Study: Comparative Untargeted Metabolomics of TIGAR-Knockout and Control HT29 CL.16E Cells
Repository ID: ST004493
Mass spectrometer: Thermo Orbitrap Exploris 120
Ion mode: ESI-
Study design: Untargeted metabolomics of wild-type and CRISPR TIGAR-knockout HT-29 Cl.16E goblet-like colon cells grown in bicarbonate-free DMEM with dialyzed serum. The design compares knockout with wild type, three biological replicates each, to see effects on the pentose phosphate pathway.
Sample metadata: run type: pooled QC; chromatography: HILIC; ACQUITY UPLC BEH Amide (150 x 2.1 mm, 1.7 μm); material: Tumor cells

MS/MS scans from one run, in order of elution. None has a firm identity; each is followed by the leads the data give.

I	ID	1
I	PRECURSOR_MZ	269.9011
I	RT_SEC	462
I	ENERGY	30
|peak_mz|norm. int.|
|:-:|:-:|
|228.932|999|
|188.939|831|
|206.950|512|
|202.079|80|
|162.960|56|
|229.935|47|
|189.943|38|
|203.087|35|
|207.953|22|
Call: Reads as inorganic or metal-containing ion. (p = 0.80) The spectrum may be mixed.

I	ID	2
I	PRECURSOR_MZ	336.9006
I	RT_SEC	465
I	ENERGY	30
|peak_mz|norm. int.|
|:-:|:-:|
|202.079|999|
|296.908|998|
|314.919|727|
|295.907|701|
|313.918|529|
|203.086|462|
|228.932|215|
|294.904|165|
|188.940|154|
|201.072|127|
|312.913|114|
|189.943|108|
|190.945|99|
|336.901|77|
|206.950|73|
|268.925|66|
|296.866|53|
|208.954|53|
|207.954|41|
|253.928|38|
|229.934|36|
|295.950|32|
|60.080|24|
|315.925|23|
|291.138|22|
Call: Reads as inorganic or metal-containing ion. (p = 0.80)

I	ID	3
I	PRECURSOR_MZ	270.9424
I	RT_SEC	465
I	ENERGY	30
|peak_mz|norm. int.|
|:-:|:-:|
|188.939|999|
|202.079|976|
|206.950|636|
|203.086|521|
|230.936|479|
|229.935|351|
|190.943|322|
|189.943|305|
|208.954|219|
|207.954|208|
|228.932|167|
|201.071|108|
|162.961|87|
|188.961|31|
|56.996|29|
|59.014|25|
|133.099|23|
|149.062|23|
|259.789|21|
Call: Reads as inorganic or metal-containing ion. (p = 0.80)

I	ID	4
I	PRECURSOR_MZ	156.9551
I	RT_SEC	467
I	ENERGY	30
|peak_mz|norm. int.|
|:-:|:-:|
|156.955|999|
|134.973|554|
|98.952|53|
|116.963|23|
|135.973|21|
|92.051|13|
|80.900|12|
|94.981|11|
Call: Reads as inorganic or metal-containing ion. (p = 0.80)

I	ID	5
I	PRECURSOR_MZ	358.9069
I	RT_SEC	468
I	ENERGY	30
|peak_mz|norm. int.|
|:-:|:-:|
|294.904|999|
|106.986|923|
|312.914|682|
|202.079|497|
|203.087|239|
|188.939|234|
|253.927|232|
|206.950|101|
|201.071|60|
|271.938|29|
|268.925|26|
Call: Reads as inorganic or metal-containing ion. (p = 0.80)

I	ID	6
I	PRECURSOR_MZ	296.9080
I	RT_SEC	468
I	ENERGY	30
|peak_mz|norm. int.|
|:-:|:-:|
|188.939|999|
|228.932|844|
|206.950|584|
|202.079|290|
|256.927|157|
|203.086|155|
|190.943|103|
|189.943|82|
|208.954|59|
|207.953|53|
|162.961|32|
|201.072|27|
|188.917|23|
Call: Reads as inorganic or metal-containing ion. (p = 0.80) The spectrum may be mixed.

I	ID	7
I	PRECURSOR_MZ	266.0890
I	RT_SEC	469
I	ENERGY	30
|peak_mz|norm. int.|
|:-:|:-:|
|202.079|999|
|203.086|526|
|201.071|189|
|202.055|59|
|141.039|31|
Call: Best ion formula, uncertain: C10H12N5O4-. Some main peaks are unassigned, so the spectrum may be mixed.

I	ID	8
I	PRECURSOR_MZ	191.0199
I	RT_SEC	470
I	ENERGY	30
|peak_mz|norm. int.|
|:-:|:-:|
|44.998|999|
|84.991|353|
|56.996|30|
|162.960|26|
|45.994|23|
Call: [M-H]- of C6H8O7; best candidate, uncertain: Citric acid, O=C(O)CC(O)(CC(=O)O)C(=O)O. (p = 0.70).
Peak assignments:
- m/z 44.998 CHO2-
Candidates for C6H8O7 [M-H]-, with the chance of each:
- 0.70 Citric acid, O=C(O)CC(O)(CC(=O)O)C(=O)O
- 0.08 2-(formyloxymethyl)-2-hydroxybutanedioic acid, O=COCC(O)(CC(=O)O)C(=O)O
- 0.04 2-(dioxiran-3-ylmethyl)-2-hydroxybutanedioic acid, O=C(O)CC(O)(CC1OO1)C(=O)O
- 0.18 other

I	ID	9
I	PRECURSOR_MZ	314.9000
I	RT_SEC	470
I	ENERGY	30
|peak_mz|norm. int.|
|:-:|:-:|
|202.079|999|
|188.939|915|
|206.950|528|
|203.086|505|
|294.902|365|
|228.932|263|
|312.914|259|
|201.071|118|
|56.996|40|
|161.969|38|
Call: Reads as inorganic or metal-containing ion. (p = 0.65)

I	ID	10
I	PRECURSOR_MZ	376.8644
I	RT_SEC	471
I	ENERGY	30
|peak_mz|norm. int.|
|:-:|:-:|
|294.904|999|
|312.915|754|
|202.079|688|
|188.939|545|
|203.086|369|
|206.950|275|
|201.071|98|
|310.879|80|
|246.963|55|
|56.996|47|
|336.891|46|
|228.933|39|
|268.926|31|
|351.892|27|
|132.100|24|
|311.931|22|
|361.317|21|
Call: Reads as inorganic or metal-containing ion. (p = 0.65) The spectrum may be mixed.

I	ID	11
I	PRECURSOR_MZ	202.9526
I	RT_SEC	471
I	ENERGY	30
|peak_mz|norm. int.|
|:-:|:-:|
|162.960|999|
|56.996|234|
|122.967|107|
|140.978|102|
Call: Reads as inorganic or metal-containing ion. (p = 0.80)

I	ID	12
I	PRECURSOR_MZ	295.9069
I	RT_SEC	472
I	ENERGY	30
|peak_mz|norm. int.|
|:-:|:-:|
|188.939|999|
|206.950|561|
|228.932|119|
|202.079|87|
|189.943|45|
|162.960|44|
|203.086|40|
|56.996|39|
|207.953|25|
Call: Reads as inorganic or metal-containing ion. (p = 0.80)

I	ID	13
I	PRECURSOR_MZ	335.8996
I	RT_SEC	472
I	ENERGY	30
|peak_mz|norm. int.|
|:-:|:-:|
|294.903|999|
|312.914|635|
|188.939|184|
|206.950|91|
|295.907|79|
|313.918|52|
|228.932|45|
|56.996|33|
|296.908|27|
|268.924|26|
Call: Reads as inorganic or metal-containing ion. (p = 0.80)

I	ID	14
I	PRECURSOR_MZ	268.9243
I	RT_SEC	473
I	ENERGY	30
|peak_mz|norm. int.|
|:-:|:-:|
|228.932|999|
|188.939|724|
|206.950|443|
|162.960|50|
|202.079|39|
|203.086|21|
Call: Reads as inorganic or metal-containing ion. (p = 0.80)

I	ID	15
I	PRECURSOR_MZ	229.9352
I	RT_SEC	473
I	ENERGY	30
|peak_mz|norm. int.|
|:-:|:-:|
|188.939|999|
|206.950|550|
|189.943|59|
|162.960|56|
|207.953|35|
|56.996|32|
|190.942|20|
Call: Reads as inorganic or metal-containing ion. (p = 0.80)

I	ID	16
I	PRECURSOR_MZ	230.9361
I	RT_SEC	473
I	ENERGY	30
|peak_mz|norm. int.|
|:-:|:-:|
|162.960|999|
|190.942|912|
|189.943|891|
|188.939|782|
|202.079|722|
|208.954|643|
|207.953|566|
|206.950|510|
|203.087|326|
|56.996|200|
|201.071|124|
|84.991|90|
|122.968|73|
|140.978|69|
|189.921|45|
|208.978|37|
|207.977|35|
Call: Reads as inorganic or metal-containing ion. (p = 0.80)
